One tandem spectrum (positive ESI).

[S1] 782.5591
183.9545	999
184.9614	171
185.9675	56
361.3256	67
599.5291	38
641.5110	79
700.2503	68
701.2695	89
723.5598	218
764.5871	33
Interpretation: Best ion formula, uncertain: C44H79NO8P+. What was isolated is the M+2 isotope of that ion. Estimated probability 0.64. Retention time: 49.4 min.

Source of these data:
Organism or sample type: Homo sapiens
MS platform: LTQ Orbitrap Velos
Run details: time: 3 hours; treatment: MERS-CoV delta35 mutant infection; material: Calu-3 2B4 cells; method: lipidomics, positive mode
Dataset: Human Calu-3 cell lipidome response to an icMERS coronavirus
